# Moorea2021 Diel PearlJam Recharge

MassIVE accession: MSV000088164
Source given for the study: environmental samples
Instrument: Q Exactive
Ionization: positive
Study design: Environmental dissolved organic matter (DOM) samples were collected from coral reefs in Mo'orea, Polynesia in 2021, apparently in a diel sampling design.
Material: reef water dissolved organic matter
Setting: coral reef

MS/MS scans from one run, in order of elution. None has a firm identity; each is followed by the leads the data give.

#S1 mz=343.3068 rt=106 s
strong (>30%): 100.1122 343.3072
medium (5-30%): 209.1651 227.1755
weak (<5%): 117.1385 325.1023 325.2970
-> [M+H]+ of C18H38N4O2; best candidate, uncertain: N,N'-bis(6-aminohexyl)hexanediamide, NCCCCCCNC(=O)CCCCC(=O)NCCCCCCN. Confidence 0.58.
Annotated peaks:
- m/z 343.3072 C18H39N4O2+ precursor
- m/z 325.2970 C18H37N4O+ (loss of H2O)
- m/z 227.1755 C12H23N2O2+
- m/z 100.1122 C6H14N+
Structure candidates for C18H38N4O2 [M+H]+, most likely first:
- N,N'-bis(6-aminohexyl)hexanediamide, NCCCCCCNC(=O)CCCCC(=O)NCCCCCCN: 0.58
- none of these: 0.42

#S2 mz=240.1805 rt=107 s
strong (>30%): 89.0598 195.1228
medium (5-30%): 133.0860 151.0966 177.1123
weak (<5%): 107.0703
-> Likely 3,6,9,12-Tetraoxatetradecan-1-ol, CCOCCOCCOCCOCCO (C10H22O5, [M+NH4]+). Class: Organooxygen compounds. Confidence 0.73.
Annotated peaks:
- m/z 195.1228 C8H19O5+ (loss of C2H7N)
- m/z 177.1123 C8H17O4+ (loss of C2H9NO)
- m/z 151.0966 C6H15O4+ (loss of C4H11NO)
- m/z 107.0703 C4H11O3+
- m/z 89.0598 C4H9O2+
Structure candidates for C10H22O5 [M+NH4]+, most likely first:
- 3,6,9,12-Tetraoxatetradecan-1-ol, CCOCCOCCOCCOCCO: 0.73
- none of these: 0.27

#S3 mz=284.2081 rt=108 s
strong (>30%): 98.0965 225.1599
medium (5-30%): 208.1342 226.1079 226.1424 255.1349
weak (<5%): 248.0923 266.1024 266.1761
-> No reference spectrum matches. No formula scored well. Fragments with one fitting formula: 98.0965 C6H12N+.

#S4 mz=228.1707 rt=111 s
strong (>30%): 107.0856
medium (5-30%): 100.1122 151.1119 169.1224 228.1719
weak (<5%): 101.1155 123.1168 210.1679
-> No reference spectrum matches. Ranked ion formulas (unconfirmed): C11H22N3O2+ (score 0.84, explains 82%). Assuming C11H22N3O2+: assigned ions: 169.1224 C10H17O2+, 151.1119 C10H15O+, 123.1168 C9H15+, 107.0856 C8H11+, 100.1122 C6H14N+.

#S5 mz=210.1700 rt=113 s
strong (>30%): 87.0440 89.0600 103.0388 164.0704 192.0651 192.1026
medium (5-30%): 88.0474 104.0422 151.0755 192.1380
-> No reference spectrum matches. No formula scored well.

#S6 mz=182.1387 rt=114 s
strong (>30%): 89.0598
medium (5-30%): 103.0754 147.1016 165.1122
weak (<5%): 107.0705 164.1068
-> [M+NH4]+ of C7H16O4; best candidate, uncertain: Triethylene glycol monomethyl ether, COCCOCCOCCO. Confidence 0.56.
Annotated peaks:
- m/z 165.1122 C7H17O4+ (loss of NH3)
- m/z 147.1016 C7H15O3+ (loss of H2O + NH3)
- m/z 103.0754 C5H11O2+ (loss of C2H9NO2)
- m/z 89.0598 C4H9O2+ (loss of C3H11NO2)
Structure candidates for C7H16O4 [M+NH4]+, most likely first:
- Triethylene glycol monomethyl ether, COCCOCCOCCO: 0.56
- 1-[2-(2-hydroxyethoxy)ethoxy]propan-2-ol, CC(O)COCCOCCO: 0.13
- 3-[2-(2-hydroxyethoxy)ethoxy]propan-1-ol, OCCCOCCOCCO: 0.06
- none of these: 0.25

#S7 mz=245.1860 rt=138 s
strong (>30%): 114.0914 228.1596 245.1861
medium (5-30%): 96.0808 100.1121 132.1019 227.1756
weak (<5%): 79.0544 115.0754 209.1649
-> Likely N-(6-aminohexanoyl)-6-aminohexanoic acid, NCCCCCC(=O)NCCCCCC(=O)O (C12H24N2O3, [M+H]+). Confidence 0.74.
Annotated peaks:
- m/z 245.1861 C12H25N2O3+ precursor
- m/z 228.1596 C12H22NO3+ (loss of NH3)
- m/z 227.1756 C12H23N2O2+ (loss of H2O)
- m/z 209.1649 C12H21N2O+ (loss of 2 H2O)
- m/z 132.1019 C6H14NO2+
- m/z 115.0754 C6H11O2+
- m/z 114.0914 C6H12NO+
- m/z 100.1121 C6H14N+
- m/z 96.0808 C6H10N+
Structure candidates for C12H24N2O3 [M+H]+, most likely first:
- N-(6-aminohexanoyl)-6-aminohexanoic acid, NCCCCCC(=O)NCCCCCC(=O)O: 0.74
- none of these: 0.26

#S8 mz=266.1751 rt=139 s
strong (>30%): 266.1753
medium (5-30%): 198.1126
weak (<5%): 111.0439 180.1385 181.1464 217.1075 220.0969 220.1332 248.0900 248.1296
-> Tentative composition C15H24NO3+. This scan alone may not settle the call. Confidence 0.74.
Annotated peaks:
- m/z 266.1753 C15H24NO3+ precursor
- m/z 220.1332 C13H18NO2+ (loss of C2H6O)
- m/z 198.1126 C10H16NO3+ (loss of C5H8)
- m/z 180.1385 C11H18NO+ (loss of C4H6O2)
- m/z 111.0439 C6H7O2+

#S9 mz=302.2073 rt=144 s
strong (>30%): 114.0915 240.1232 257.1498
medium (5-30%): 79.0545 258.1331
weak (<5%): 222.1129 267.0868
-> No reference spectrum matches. Ranked ion formulas (unconfirmed): C14H28N3O4+ (score 0.31, explains 60%). Losses from the precursor: C2H7N to 257.1498. Fragments with one fitting formula: 114.0915 C6H12NO+, 79.0545 C6H7+.

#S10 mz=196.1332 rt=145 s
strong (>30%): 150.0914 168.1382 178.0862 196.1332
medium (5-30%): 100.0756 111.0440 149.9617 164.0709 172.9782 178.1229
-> The ion is C11H18NO2+. Possibly formed in the source.

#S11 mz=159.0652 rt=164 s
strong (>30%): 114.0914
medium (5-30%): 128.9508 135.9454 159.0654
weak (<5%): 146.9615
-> The ion is C7H11O4+. This scan alone may not settle the call. Some main peaks are unassigned, so the spectrum may be mixed.

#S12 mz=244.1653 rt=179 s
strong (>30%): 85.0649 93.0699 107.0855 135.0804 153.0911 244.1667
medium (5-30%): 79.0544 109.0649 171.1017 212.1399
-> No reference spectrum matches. Ranked ion formulas (unconfirmed): C11H22N3O3+ (score 0.50, explains 94%). Fragments with one fitting formula: 171.1017 C9H15O3+, 135.0804 C9H11O+, 109.0649 C7H9O+, 107.0855 C8H11+, 93.0699 C7H9+, 85.0649 C5H9O+, 79.0544 C6H7+.

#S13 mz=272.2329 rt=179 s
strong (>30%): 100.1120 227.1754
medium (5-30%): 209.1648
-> Tentative composition C14H30N3O2+. This scan alone may not settle the call. Confidence 0.70.
Annotated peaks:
- m/z 227.1754 C12H23N2O2+ (loss of C2H7N)
- m/z 209.1648 C12H21N2O+ (loss of C2H9NO)
- m/z 100.1120 C6H14N+

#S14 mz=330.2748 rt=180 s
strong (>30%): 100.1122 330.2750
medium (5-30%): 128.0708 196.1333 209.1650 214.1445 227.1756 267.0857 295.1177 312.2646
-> Likely formula C17H35N3O3 ([M+H]+, ion C17H36N3O3+). Confidence 0.84.
Annotated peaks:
- m/z 330.2750 C17H36N3O3+ precursor
- m/z 312.2646 C17H34N3O2+ (loss of H2O)
- m/z 227.1756 C12H23N2O2+
- m/z 214.1445 C11H20NO3+
- m/z 128.0708 C6H10NO2+
- m/z 100.1122 C6H14N+

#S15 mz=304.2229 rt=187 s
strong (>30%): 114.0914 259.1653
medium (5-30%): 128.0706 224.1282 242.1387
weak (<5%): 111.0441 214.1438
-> Tentative composition C14H30N3O4+. Confidence 0.54.
Annotated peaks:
- m/z 259.1653 C12H23N2O4+ (loss of C2H7N)
- m/z 214.1438 C11H20NO3+ (loss of C3H10N2O)
- m/z 128.0706 C6H10NO2+
- m/z 114.0914 C6H12NO+

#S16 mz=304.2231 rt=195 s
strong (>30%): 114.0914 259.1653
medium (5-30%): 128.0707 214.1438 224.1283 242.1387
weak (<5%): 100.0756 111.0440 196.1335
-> Tentative composition C14H30N3O4+. Confidence 0.54.
Annotated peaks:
- m/z 259.1653 C12H23N2O4+ (loss of C2H7N)
- m/z 214.1438 C11H20NO3+ (loss of C3H10N2O)
- m/z 128.0707 C6H10NO2+
- m/z 114.0914 C6H12NO+
- m/z 111.0440 C6H7O2+

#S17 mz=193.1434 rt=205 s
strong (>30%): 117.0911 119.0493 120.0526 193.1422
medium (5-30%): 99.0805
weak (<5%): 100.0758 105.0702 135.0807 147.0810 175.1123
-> Likely formula C9H20O4 ([M+H]+, ion C9H21O4+).

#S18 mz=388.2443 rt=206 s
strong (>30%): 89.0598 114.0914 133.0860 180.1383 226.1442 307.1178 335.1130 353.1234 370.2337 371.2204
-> Tentative composition C18H34N3O6+.

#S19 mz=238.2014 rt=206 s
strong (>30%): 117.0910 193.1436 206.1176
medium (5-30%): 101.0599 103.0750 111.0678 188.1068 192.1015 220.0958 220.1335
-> Likely formula C11H24O4 ([M+NH4]+, ion C11H28NO4+). This scan alone may not settle the call. Confidence 0.76.
Annotated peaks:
- m/z 193.1436 C9H21O4+ (loss of C2H7N)
- m/z 117.0910 C6H13O2+
- m/z 103.0750 C5H11O2+
- m/z 101.0599 C5H9O2+

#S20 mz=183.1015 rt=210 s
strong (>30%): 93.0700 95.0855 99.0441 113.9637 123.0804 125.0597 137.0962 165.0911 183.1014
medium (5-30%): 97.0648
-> Likely formula C10H14O3 ([M+H]+, ion C10H15O3+). Confidence 0.84.
Annotated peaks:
- m/z 183.1014 C10H15O3+ precursor
- m/z 165.0911 C10H13O2+ (loss of H2O)
- m/z 137.0962 C9H13O+ (loss of CH2O2)
- m/z 125.0597 C7H9O2+ (loss of C3H6O)
- m/z 123.0804 C8H11O+ (loss of C2H4O2)
- m/z 99.0441 C5H7O2+ (loss of C5H8O)
- m/z 97.0648 C6H9O+ (loss of C4H6O2)
- m/z 95.0855 C7H11+ (loss of C3H4O3)
- m/z 93.0700 C7H9+ (loss of C3H6O3)

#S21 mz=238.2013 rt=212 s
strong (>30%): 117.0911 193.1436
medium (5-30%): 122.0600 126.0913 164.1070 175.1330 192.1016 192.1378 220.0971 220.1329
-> Tentative composition C11H28NO4+. Class: Organooxygen compounds. Confidence 0.67.
Annotated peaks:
- m/z 193.1436 C9H21O4+ (loss of C2H7N)
- m/z 175.1330 C9H19O3+ (loss of C2H9NO)
- m/z 117.0911 C6H13O2+
Structure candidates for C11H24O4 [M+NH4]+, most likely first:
- 1-[1-(1-ethoxypropan-2-yloxy)propan-2-yloxy]propan-2-ol, CCOCC(C)OCC(C)OCC(C)O: 0.12
- 3-[3-(3-ethoxypropoxy)propoxy]propan-1-ol, CCOCCCOCCCOCCCO: 0.05
- none of these: 0.83

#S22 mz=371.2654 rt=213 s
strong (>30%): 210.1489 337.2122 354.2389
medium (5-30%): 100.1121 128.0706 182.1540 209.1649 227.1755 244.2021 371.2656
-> Likely N'-[6-[(6-amino-6-oxohexanoyl)amino]hexyl]hexanediamide, NC(=O)CCCCC(=O)NCCCCCCNC(=O)CCCCC(N)=O (C18H34N4O4, [M+H]+). Confidence 0.76.
Annotated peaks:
- m/z 371.2656 C18H35N4O4+ precursor
- m/z 354.2389 C18H32N3O4+ (loss of NH3)
- m/z 244.2021 C12H26N3O2+
- m/z 227.1755 C12H23N2O2+
- m/z 210.1489 C12H20NO2+
- m/z 209.1649 C12H21N2O+
- m/z 182.1540 C11H20NO+
- m/z 128.0706 C6H10NO2+
- m/z 100.1121 C6H14N+
Structure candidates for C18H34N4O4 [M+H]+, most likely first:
- N'-[6-[(6-amino-6-oxohexanoyl)amino]hexyl]hexanediamide, NC(=O)CCCCC(=O)NCCCCCCNC(=O)CCCCC(N)=O: 0.76
- none of these: 0.24

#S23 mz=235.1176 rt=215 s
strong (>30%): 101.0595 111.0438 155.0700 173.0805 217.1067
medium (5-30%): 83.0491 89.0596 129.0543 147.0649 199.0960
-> [M+H]+ of C10H18O6; best candidate, uncertain: 6-[2-(2-hydroxyethoxy)ethoxy]-6-oxohexanoic acid, O=C(O)CCCCC(=O)OCCOCCO. Class: Hydroxy acids and derivatives. Confidence 0.53.
Annotated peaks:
- m/z 217.1067 C10H17O5+ (loss of H2O)
- m/z 199.0960 C10H15O4+ (loss of 2 H2O)
- m/z 173.0805 C8H13O4+ (loss of C2H6O2)
- m/z 155.0700 C8H11O3+ (loss of C2H8O3)
- m/z 147.0649 C6H11O4+ (loss of C4H8O2)
- m/z 129.0543 C6H9O3+
- m/z 111.0438 C6H7O2+
- m/z 101.0595 C5H9O2+
- m/z 89.0596 C4H9O2+
- m/z 83.0491 C5H7O+
Structure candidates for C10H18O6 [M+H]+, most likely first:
- 6-[2-(2-hydroxyethoxy)ethoxy]-6-oxohexanoic acid, O=C(O)CCCCC(=O)OCCOCCO: 0.53
- bis(2-hydroxyethyl) hexanedioate, O=C(CCCCC(=O)OCCO)OCCO: 0.18
- none of these: 0.29

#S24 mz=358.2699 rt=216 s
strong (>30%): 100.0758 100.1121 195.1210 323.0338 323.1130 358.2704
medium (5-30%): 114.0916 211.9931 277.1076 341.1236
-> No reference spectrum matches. No formula scored well. Fragments with one fitting formula: 114.0916 C6H12NO+, 100.1121 C6H14N+, 100.0758 C5H10NO+.

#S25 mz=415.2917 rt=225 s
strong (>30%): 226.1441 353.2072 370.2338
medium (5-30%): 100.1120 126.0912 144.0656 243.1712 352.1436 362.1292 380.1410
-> The ion is C20H39N4O5+. This scan alone may not settle the call. Confidence 0.91.
Annotated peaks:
- m/z 370.2338 C18H32N3O5+ (loss of C2H7N)
- m/z 243.1712 C12H23N2O3+
- m/z 226.1441 C12H20NO3+
- m/z 144.0656 C6H10NO3+
- m/z 126.0912 C7H12NO+
- m/z 100.1120 C6H14N+

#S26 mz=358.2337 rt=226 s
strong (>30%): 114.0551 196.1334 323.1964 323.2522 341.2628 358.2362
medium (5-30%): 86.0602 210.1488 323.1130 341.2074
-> Tentative composition C17H32N3O5+. Confidence 0.80.
Annotated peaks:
- m/z 358.2362 C17H32N3O5+ precursor
- m/z 341.2074 C17H29N2O5+ (loss of NH3)
- m/z 323.1964 C17H27N2O4+ (loss of H2O + NH3)
- m/z 210.1488 C12H20NO2+
- m/z 196.1334 C11H18NO2+
- m/z 114.0551 C5H8NO2+
- m/z 86.0602 C4H8NO+

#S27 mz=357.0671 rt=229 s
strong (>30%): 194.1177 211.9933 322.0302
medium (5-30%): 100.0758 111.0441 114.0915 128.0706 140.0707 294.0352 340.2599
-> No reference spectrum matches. Ranked ion formulas (unconfirmed): C14H18N2O5PS+ (score 0.53, explains 86%); C15H18ClN2O4S+ (score 0.46, explains 86%). The first would be C14H17N2O5PS as [M+H]+. Assuming C14H18N2O5PS+: fragments: 322.0302 C14H13NO4PS+, 294.0352 C13H13NO3PS+, 194.1177 C11H16NO2+, 140.0707 C7H10NO2+, 128.0706 C6H10NO2+, 114.0915 C6H12NO+, 111.0441 C6H7O2+, 100.0758 C5H10NO+. Losses from the precursor: H2O + NH3 to 322.0302.

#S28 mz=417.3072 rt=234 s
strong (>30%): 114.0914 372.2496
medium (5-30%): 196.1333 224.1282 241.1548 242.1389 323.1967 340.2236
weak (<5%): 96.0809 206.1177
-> Tentative composition C20H41N4O5+. This scan alone may not settle the call. Confidence 0.69.
Annotated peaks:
- m/z 372.2496 C18H34N3O5+ (loss of C2H7N)
- m/z 340.2236 C17H30N3O4+ (loss of C3H11NO)
- m/z 242.1389 C12H20NO4+
- m/z 241.1548 C12H21N2O3+
- m/z 224.1282 C12H18NO3+
- m/z 206.1177 C12H16NO2+
- m/z 196.1333 C11H18NO2+
- m/z 114.0914 C6H12NO+
- m/z 96.0809 C6H10N+

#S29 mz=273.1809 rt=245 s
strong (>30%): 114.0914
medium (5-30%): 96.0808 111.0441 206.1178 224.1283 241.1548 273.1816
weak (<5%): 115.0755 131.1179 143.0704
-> Likely formula C13H24N2O4 ([M+H]+, ion C13H25N2O4+). Class: Fatty Acyls. Confidence 0.99.
Annotated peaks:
- m/z 273.1816 C13H25N2O4+ precursor
- m/z 241.1548 C12H21N2O3+ (loss of CH4O)
- m/z 224.1283 C12H18NO3+ (loss of CH7NO)
- m/z 206.1178 C12H16NO2+ (loss of CH9NO2)
- m/z 131.1179 C6H15N2O+
- m/z 115.0755 C6H11O2+
- m/z 114.0914 C6H12NO+
- m/z 111.0441 C6H7O2+
- m/z 96.0808 C6H10N+
Structure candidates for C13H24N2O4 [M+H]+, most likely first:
- NC(=O)CCCCCNC(=O)CCCCCC(=O)O (in silico): 0.07
- COC(=O)CCCCC(=O)NCCCCCC(N)=O (in silico): 0.05
- none of these: 0.88

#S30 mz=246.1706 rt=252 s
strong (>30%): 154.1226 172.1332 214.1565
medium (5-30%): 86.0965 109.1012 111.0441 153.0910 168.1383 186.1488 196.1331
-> The ion is C12H24NO4+. Confidence 1.00.
Annotated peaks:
- m/z 196.1331 C11H18NO2+ (loss of CH6O2)
- m/z 186.1488 C10H20NO2+ (loss of C2H4O2)
- m/z 172.1332 C9H18NO2+ (loss of C3H6O2)
- m/z 168.1383 C10H18NO+ (loss of C2H6O3)
- m/z 154.1226 C9H16NO+ (loss of C3H8O3)
- m/z 153.0910 C9H13O2+ (loss of C3H11NO2)
- m/z 111.0441 C6H7O2+
- m/z 109.1012 C8H13+
- m/z 86.0965 C5H12N+

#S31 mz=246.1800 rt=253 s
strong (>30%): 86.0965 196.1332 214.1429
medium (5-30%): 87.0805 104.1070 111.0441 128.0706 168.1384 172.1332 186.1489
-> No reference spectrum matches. No formula scored well. Fragments with one fitting formula: 172.1332 C9H18NO2+, 168.1384 C10H18NO+, 128.0706 C6H10NO2+, 104.1070 C5H14NO+, 87.0805 C5H11O+, 86.0965 C5H12N+. Possible markers: 86.0965 (leucine or isoleucine immonium).

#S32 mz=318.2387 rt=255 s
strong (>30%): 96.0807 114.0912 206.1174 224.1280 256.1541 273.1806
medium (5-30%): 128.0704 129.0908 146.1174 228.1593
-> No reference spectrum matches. Ranked ion formulas (unconfirmed): C15H32N3O4+ (score 0.19, explains 58%). Losses from the precursor: C2H7N to 273.1806. Fragments with one fitting formula: 146.1174 C7H16NO2+, 129.0908 C7H13O2+, 128.0704 C6H10NO2+, 114.0912 C6H12NO+, 96.0807 C6H10N+.

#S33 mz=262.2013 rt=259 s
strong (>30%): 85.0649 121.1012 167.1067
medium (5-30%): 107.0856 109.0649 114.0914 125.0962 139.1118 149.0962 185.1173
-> Likely formula C13H24O4 ([M+NH4]+, ion C13H28NO4+). Confidence 0.78.
Annotated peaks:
- m/z 185.1173 C10H17O3+ (loss of C3H11NO)
- m/z 167.1067 C10H15O2+ (loss of C3H13NO2)
- m/z 149.0962 C10H13O+
- m/z 139.1118 C9H15O+
- m/z 125.0962 C8H13O+
- m/z 121.1012 C9H13+
- m/z 109.0649 C7H9O+
- m/z 107.0856 C8H11+
- m/z 85.0649 C5H9O+

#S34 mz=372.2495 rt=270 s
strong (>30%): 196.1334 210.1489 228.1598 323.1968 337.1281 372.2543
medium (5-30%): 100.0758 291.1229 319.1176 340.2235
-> Likely formula C18H33N3O5 ([M+H]+, ion C18H34N3O5+). Confidence 0.90.
Annotated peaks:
- m/z 340.2235 C17H30N3O4+ (loss of CH4O)
- m/z 323.1968 C17H27N2O4+ (loss of CH7NO)
- m/z 228.1598 C12H22NO3+
- m/z 210.1489 C12H20NO2+
- m/z 196.1334 C11H18NO2+
- m/z 100.0758 C5H10NO+
